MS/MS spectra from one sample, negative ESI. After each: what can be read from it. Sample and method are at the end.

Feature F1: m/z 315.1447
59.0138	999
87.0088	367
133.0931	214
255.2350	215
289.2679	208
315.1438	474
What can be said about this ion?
Composition C15H23O7-; not identified further. A better scan would help confirm this. The spectrum may be mixed. Eluted at 1164 s. Collision energy 30.
Peak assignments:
59.0138 C2H3O2-
87.0088 C3H3O3-
315.1438 precursor

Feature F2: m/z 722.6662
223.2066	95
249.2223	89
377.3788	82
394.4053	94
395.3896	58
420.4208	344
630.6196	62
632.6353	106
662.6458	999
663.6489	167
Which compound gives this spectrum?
Ion C45H88NO5-, likely [M+CH3COO]- of C43H85NO3; structure open. Class: Sphingolipids. Eluted at 1163 s. Collision energy 30.
Peak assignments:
223.2066 C15H27O-
249.2223 C17H29O-
377.3788 C26H49O-
394.4053 C26H52NO-
395.3896 C26H51O2-
420.4208 C28H54NO-
630.6196 C42H80NO2- loss of C3H8O3
632.6353 C42H82NO2- loss of C3H6O3
662.6458 C43H84NO3- loss of C2H4O2

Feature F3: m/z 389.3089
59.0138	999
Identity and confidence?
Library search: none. Candidate ion formulas, none certain: C22H45O3S-, score 0.42. Eluted at 1162 s. Collision energy 30.

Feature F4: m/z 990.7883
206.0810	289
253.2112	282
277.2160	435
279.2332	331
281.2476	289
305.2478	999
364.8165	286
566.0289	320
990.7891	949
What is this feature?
Ion formula probably C59H109NO8P-. Eluted at 1163 s. Collision energy 30.
Peak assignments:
279.2332 C18H31O2-
281.2476 C18H33O2-
305.2478 C20H33O2-
990.7891 precursor

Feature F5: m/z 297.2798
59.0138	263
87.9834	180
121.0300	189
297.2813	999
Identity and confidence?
Ion formula probably C19H37O2-. The spectrum may be mixed. Eluted at 1162 s. Collision energy 30.

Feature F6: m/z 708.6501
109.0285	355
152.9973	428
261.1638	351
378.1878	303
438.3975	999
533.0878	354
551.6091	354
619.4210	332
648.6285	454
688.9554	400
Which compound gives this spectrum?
Ion formula probably C44H86NO5-. Eluted at 1165 s. Collision energy 30.

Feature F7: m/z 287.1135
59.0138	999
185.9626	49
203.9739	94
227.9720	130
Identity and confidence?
Ion formula probably C13H19O7-. The spectrum may be mixed. Eluted at 1160 s. Collision energy 30.
Peak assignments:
59.0138 C2H3O2-

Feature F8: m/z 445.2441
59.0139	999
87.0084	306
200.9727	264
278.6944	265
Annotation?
Ion formula probably C22H37O9-. A better scan would help confirm this. The spectrum may be mixed. Eluted at 1162 s. Collision energy 30.
Peak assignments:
59.0139 C2H3O2-
87.0084 C3H3O3-

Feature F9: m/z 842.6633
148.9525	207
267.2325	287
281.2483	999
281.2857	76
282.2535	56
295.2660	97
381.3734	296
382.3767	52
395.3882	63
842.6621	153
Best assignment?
Ion C48H93NO8P-, likely [M-H]- of C48H94NO8P; structure open. Class: Glycerophospholipids. Eluted at 1164 s. Collision energy 30.
Peak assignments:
148.9525 C2NO5P-•
267.2325 C17H31O2-
281.2483 C18H33O2-
281.2857 C19H37O-
381.3734 C25H49O2-
395.3882 C26H51O2-
842.6621 precursor

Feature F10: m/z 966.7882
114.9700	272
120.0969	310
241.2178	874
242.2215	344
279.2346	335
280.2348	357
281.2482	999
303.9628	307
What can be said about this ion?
Composition C57H109NO8P-; not identified further. A better scan would help confirm this. Eluted at 1164 s. Collision energy 30.

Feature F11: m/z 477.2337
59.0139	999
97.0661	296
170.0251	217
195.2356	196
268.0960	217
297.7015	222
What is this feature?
Ion formula probably C22H37O11-. A better scan would help confirm this. The spectrum may be mixed. Eluted at 1162 s. Collision energy 30.
Peak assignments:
59.0139 C2H3O2-
97.0661 C6H9O-
268.0960 C13H16O6-•

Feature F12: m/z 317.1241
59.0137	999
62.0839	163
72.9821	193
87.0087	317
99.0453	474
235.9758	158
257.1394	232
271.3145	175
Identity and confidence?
Composition C14H21O8-; not identified further. A better scan would help confirm this. The spectrum may be mixed. Eluted at 1161 s. Collision energy 30.
Peak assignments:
59.0137 C2H3O2-
87.0087 C3H3O3-
99.0453 C5H7O2-

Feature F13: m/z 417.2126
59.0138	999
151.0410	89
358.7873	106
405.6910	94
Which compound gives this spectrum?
Ion formula probably C20H33O9-. The spectrum may be mixed. Eluted at 1160 s. Collision energy 30.
Peak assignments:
59.0138 C2H3O2-

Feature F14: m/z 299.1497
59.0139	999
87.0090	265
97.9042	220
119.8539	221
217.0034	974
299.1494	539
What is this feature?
Ion formula probably C15H23O6-. The spectrum may be mixed. Eluted at 1165 s. Collision energy 30.

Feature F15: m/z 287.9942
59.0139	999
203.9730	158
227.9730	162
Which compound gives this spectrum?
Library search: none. Candidate ion formulas, none certain: C8H8N3O5P2-, score 0.67. Top candidate: [M-H]- of C8H9N3O5P2. If C8H8N3O5P2-: fragments: 227.9730 C6H4N3O3P2-, 203.9730 C4H4N3O3P2-, 59.0139 C2H3O2-. Losses from the precursor: C2H4O2 to 227.9730. Eluted at 1162 s. Collision energy 30.

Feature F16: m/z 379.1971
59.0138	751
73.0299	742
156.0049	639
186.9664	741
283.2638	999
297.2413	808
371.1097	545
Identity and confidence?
Ion formula probably C17H31O9-. A better scan would help confirm this. Some main peaks are unassigned, so the spectrum may be mixed. Eluted at 1162 s. Collision energy 30.

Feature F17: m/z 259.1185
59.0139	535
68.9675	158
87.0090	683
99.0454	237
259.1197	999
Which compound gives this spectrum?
Ion C12H19O6-, likely [M+HCOO]- of C11H18O4; structure open. Eluted at 1163 s. Collision energy 30.
Peak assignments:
59.0139 C2H3O2-
87.0090 C3H3O3-
99.0454 C5H7O2-
259.1197 precursor

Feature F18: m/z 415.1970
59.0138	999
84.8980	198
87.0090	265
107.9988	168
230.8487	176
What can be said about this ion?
Composition C20H31O9-; not identified further. A better scan would help confirm this. The spectrum may be mixed. Eluted at 1161 s. Collision energy 30.
Peak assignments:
59.0138 C2H3O2-
87.0090 C3H3O3-

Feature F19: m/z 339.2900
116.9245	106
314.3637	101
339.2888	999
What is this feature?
Ion formula probably C21H39O3-. A better scan would help confirm this. The spectrum may be mixed. Eluted at 1164 s. Collision energy 30.

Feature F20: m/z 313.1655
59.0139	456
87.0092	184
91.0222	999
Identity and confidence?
Ion formula probably C16H25O6-. A better scan would help confirm this. The spectrum may be mixed. Eluted at 1161 s. Collision energy 30.

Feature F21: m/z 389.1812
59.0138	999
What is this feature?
Ion formula probably C18H29O9-. The spectrum may be mixed. Eluted at 1164 s. Collision energy 30.
Peak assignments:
59.0138 C2H3O2-

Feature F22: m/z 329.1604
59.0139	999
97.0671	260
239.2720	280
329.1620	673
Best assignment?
Ion formula probably C16H25O7-. The spectrum may be mixed. Eluted at 1165 s. Collision energy 30.
Peak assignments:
59.0139 C2H3O2-
329.1620 precursor

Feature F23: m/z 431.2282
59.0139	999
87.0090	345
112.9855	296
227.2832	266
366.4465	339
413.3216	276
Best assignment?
Composition C21H35O9-; not identified further. A better scan would help confirm this. Eluted at 1165 s. Collision energy 30.
Peak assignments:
59.0139 C2H3O2-
87.0090 C3H3O3-

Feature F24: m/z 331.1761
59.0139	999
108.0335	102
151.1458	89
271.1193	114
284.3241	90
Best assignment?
Ion formula probably C16H27O7-. The spectrum may be mixed. Eluted at 1163 s. Collision energy 30.
Peak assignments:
59.0139 C2H3O2-
271.1193 C13H19O6- loss of C3H8O

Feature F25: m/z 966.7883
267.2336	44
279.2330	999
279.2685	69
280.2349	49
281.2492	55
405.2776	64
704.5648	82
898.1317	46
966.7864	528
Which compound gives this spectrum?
[M-H]- of C57H110NO8P; a weak lead is CCCCCC=CCC=CCCCCCCCC(=O)OC(COCCCCCCCCCCCCCCCCCC)COP(=O)(O)OCCNC(=O)CCCCCCCCCCCCCCC or something close to it. Eluted at 1162 s. Collision energy 30.
Chance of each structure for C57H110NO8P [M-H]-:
28% CCCCCC=CCC=CCCCCCCCC(=O)OC(COCCCCCCCCCCCCCCCCCC)COP(=O)(O)OCCNC(=O)CCCCCCCCCCCCCCC
4% CCCCCCC=CC=CCCCCCCCC(=O)OC(COCCCCCCCCCCCCCCCC)COP(=O)(O)OCCNC(=O)CCCCCCCCCCCCCCCCC
3% CCCCCC=CCC=CCCCCCCCC(=O)OC(COCCCCCCCCCCCCCCCCCCCC)COP(=O)(O)OCCNC(=O)CCCCCCCCCCCCC
65% other
Peak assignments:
267.2336 C17H31O2-
279.2330 C18H31O2-
279.2685 C19H35O-
281.2492 C18H33O2-
405.2776 C21H42O5P-
966.7864 precursor

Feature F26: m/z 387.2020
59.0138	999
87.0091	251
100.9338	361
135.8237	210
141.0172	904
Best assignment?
Ion formula probably C19H31O8-. Another ion of the same compound would help confirm this. Some main peaks are unassigned, so the spectrum may be mixed. The spectrum may be mixed. Eluted at 1160 s. Collision energy 30.

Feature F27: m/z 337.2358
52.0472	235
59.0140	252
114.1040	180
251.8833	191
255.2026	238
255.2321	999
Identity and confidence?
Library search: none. Formula: undetermined. Eluted at 1161 s. Collision energy 30.

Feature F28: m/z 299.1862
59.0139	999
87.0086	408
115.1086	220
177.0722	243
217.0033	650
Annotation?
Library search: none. Formula: undetermined. The spectrum may be mixed. Eluted at 1163 s. Collision energy 30.

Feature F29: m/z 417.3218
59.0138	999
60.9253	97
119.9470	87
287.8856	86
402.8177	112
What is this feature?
Ion formula probably C23H45O6-. The spectrum may be mixed. Eluted at 1162 s. Collision energy 30.
Peak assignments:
59.0138 C2H3O2-

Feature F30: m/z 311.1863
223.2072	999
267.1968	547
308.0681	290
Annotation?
Ion formula probably C17H27O5-. The spectrum may be mixed. Eluted at 1161 s. Collision energy 30.
Chance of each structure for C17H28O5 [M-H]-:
21% COC(C)(C)CCCC(C)CC=C(C(=O)O)C(C)=CC(=O)O
4% 11-(2-hydroxy-3,4-dimethyl-5-oxofuran-2-yl)undecanoic acid, CC1=C(C)C(O)(CCCCCCCCCCC(=O)O)OC1=O
75% other
Peak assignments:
223.2072 C15H27O- loss of C2O4
267.1968 C16H27O3- loss of CO2

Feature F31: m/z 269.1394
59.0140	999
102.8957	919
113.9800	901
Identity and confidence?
Ion formula probably C14H21O5-. The spectrum may be mixed. Eluted at 1163 s. Collision energy 30.

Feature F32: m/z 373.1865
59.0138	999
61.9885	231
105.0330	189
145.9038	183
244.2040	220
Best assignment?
Ion formula probably C18H29O8-. Eluted at 1163 s. Collision energy 30.
Peak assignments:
59.0138 C2H3O2-

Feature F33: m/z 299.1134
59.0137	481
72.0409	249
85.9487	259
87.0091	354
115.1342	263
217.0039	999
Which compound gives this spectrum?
Ion formula probably C14H19O7-. A better scan would help confirm this. The spectrum may be mixed. Eluted at 1161 s. Collision energy 30.

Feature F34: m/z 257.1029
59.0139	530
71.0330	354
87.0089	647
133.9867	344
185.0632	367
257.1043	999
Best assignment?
Ion formula probably C12H17O6-. The spectrum may be mixed. Eluted at 1162 s. Collision energy 30.
Peak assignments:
59.0139 C2H3O2-
87.0089 C3H3O3-
257.1043 precursor

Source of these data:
Sample origin: Caenorhabditis elegans
Mass spectrometer: Thermo Orbitrap ID-X Tribrid
Genotype: wild type
Time: day 1 adult
Material: whole worms (day 1 adults)
Medium: NGM plates with OP50, 51 mM NaCl
Method: negative mode lipidomics, C18
Sample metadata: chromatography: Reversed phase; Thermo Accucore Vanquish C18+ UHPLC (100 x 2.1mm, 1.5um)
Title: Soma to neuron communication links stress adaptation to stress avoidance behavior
